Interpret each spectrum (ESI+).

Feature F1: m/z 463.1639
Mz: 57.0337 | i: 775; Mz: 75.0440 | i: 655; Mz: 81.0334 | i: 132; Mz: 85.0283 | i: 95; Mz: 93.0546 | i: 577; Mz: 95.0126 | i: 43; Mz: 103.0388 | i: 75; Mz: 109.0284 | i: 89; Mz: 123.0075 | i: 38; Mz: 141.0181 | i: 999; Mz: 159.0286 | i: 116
By mass alone: 103.0388 C4H7O3+, 93.0546 C3H9O3+, 85.0283 C4H5O2+, 75.0440 C3H7O2+, 57.0337 C3H5O+. No formula scored well. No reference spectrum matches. Retention 84 s.

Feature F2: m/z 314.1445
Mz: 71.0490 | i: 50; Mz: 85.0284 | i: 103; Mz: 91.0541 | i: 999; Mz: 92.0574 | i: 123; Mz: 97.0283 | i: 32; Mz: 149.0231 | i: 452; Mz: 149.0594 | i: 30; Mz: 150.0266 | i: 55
By mass alone: 91.0541 C7H7+, 85.0284 C4H5O2+. Possible markers: 91.0541 (benzyl or tropylium). No formula scored well. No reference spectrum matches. Retention 86 s.

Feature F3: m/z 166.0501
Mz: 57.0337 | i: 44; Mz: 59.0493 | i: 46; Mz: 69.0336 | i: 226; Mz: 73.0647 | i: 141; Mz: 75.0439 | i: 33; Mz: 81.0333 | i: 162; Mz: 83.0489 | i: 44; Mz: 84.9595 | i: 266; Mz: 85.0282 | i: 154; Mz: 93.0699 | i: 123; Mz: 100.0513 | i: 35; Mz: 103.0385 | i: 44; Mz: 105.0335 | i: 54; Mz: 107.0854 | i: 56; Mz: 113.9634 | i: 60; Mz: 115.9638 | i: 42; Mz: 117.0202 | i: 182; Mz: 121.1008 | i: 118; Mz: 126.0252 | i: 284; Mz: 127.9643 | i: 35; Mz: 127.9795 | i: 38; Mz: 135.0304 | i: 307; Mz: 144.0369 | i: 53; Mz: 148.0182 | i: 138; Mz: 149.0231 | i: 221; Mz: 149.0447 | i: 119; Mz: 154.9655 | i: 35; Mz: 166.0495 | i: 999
By mass alone: 85.0282 C4H5O2+, 57.0337 C3H5O+. No formula scored well. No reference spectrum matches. Retention 86 s.

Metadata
Organisms in the study include: Bacteria, Fungi
Acquired on: Q Exactive Plus
Preparation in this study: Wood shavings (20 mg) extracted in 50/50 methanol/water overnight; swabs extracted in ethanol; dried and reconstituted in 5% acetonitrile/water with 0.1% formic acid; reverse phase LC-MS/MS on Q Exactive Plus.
Method: reverse phase LC-MS/MS, Q Exactive Plus
Extract: 50% methanol soak
Material: wood shavings extract
Study: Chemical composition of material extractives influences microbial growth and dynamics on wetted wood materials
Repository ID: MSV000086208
